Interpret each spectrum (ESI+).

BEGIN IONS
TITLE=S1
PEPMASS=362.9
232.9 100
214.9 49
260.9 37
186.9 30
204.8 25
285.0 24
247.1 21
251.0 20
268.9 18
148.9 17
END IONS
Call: Reads as inorganic or metal-containing ion. Confidence 0.65. Eluted at 9.9 min.

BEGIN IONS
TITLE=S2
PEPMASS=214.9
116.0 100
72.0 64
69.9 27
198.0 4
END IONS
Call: Reads as inorganic or metal-containing ion. Confidence 0.65. Eluted at 9.9 min.

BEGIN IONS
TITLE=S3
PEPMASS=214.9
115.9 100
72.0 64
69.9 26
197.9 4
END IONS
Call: Reads as inorganic or metal-containing ion. Confidence 0.65. Eluted at 10.2 min.

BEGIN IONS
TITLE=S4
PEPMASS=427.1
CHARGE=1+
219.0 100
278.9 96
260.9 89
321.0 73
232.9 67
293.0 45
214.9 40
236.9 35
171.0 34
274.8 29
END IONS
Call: Reads as inorganic or metal-containing ion. Confidence 0.65. Eluted at 10.1 min.

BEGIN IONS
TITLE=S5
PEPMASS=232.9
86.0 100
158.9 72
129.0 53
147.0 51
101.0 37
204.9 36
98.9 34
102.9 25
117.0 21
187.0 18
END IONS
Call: Reads as inorganic or metal-containing ion. Confidence 0.65. Eluted at 9.8 min.

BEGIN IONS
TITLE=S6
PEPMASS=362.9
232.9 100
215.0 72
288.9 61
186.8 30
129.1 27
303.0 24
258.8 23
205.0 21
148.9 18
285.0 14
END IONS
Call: Reads as inorganic or metal-containing ion. Confidence 0.65. Eluted at 9.6 min.

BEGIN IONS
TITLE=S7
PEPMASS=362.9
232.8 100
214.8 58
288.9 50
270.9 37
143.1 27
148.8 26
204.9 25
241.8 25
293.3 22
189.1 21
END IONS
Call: Reads as inorganic or metal-containing ion. Confidence 0.65. Eluted at 10.0 min.

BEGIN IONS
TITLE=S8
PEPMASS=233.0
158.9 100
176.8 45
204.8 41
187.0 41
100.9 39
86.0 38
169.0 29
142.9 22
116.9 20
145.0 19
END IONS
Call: Reads as inorganic or metal-containing ion. Confidence 0.65. Eluted at 10.0 min.

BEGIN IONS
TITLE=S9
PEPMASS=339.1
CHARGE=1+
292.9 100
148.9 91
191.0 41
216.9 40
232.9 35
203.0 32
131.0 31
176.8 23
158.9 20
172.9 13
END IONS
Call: Reads as inorganic or metal-containing ion. Confidence 0.65. Eluted at 10.2 min.

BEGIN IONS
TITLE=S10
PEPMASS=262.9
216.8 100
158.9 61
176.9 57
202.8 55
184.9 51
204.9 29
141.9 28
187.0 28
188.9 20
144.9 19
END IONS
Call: Reads as inorganic or metal-containing ion. Confidence 0.65. Eluted at 9.8 min.

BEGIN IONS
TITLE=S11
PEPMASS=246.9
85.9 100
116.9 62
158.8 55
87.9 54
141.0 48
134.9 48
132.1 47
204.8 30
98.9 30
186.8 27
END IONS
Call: Reads as inorganic or metal-containing ion. Confidence 0.65. Eluted at 10.2 min.

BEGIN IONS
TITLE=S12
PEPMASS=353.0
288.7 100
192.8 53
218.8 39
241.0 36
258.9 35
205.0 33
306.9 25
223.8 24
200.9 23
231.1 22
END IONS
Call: Reads as inorganic or metal-containing ion. Confidence 0.65. Eluted at 9.8 min.

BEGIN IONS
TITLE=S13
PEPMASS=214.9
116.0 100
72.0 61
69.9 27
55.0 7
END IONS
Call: Reads as inorganic or metal-containing ion. Confidence 0.65. Eluted at 9.7 min.

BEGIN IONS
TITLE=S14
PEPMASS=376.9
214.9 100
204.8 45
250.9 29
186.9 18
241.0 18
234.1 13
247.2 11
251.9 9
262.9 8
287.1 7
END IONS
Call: Reads as inorganic or metal-containing ion. Confidence 0.65. Eluted at 9.7 min.

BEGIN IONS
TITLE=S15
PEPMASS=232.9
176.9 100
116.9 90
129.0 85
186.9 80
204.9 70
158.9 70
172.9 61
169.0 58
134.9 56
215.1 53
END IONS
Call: Reads as inorganic or metal-containing ion. Confidence 0.65. Eluted at 10.3 min.

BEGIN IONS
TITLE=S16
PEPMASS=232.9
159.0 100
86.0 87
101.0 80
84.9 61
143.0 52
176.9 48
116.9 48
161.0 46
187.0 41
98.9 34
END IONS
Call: Reads as inorganic or metal-containing ion. Confidence 0.65. Eluted at 9.9 min.

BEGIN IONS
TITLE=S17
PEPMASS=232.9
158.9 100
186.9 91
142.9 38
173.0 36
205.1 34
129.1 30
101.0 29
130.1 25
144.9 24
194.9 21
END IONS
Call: Reads as inorganic or metal-containing ion. Confidence 0.65. Eluted at 10.2 min.

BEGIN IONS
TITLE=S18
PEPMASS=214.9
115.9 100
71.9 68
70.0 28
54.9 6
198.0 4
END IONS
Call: Reads as inorganic or metal-containing ion. Confidence 0.65. Eluted at 9.8 min.

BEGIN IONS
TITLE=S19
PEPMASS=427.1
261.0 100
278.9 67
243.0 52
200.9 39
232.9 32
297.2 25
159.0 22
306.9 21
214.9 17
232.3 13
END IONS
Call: Reads as inorganic or metal-containing ion. Confidence 0.65. Eluted at 10.2 min.

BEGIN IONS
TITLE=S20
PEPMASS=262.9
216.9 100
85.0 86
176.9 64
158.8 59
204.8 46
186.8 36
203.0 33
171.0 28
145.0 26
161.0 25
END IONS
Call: Reads as inorganic or metal-containing ion. Confidence 0.65. Eluted at 10.0 min.

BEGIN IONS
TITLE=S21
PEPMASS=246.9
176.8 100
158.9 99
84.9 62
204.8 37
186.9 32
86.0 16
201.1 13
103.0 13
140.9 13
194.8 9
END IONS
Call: Reads as inorganic or metal-containing ion. Confidence 0.65. Eluted at 10.0 min.

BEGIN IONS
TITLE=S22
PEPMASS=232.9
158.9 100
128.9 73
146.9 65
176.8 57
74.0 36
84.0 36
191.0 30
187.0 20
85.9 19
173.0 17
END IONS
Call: Reads as inorganic or metal-containing ion. Confidence 0.65. Eluted at 9.4 min.

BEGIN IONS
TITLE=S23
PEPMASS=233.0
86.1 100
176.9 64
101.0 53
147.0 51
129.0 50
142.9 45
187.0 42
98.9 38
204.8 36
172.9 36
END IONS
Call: Reads as inorganic or metal-containing ion. Confidence 0.65. Eluted at 9.9 min.

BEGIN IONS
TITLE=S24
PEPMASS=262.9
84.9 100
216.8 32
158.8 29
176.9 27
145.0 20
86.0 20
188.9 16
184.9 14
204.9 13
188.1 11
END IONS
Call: Reads as inorganic or metal-containing ion. Confidence 0.65. Eluted at 9.9 min.

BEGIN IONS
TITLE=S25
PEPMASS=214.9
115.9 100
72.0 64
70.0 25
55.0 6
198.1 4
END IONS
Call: Reads as inorganic or metal-containing ion. Confidence 0.65. Eluted at 10.0 min.

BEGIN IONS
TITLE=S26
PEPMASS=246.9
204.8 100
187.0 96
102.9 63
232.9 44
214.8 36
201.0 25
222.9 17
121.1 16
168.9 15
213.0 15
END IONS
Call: Reads as inorganic or metal-containing ion. Confidence 0.65. Eluted at 9.7 min.

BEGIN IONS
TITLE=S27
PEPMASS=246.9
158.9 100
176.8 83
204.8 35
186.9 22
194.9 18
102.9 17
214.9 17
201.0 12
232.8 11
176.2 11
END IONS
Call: Reads as inorganic or metal-containing ion. Confidence 0.65. Eluted at 9.6 min.

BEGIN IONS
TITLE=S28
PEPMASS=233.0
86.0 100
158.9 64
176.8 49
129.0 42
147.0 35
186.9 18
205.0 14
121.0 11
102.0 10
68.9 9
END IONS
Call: Reads as inorganic or metal-containing ion. Confidence 0.65. Eluted at 9.6 min.

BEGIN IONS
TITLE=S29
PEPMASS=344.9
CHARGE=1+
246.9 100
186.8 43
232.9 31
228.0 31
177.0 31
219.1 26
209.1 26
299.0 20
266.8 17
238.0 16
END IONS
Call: Reads as inorganic or metal-containing ion. Confidence 0.65. Eluted at 10.2 min.

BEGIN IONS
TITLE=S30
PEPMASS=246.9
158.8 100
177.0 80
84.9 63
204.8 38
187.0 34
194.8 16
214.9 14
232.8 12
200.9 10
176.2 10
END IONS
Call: Reads as inorganic or metal-containing ion. Confidence 0.65. Eluted at 9.9 min.

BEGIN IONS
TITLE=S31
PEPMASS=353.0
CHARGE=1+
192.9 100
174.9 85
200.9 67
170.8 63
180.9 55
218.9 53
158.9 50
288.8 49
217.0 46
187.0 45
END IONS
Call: Reads as inorganic or metal-containing ion. Confidence 0.65. Eluted at 9.7 min.

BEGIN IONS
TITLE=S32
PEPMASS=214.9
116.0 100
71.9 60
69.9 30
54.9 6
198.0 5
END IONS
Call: Reads as inorganic or metal-containing ion. Confidence 0.65. Eluted at 10.3 min.

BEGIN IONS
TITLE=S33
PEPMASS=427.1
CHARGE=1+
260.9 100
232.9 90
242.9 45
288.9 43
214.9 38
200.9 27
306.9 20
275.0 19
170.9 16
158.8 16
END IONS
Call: Reads as inorganic or metal-containing ion. Confidence 0.65. Eluted at 9.4 min.

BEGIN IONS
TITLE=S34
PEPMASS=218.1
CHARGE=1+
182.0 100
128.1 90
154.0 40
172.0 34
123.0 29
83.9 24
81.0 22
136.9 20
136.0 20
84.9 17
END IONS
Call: Ion formula probably C10H20NO4+. Eluted at 9.6 min.

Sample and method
Source given for the study: grassland soil
Instrument: Orbitrap Fusion
Preparation in this study: Soil extracted with water; analysed by LC-MS on an Orbitrap Fusion.
Study design: Water extract of grassland soil from a prairie biological station was analysed by LC-MS as a tutorial dataset.
Method: Orbitrap Fusion
Extract: water
Setting: prairie grassland
Material: soil
Study: Konza Prairie soil LCMS analysis
Repository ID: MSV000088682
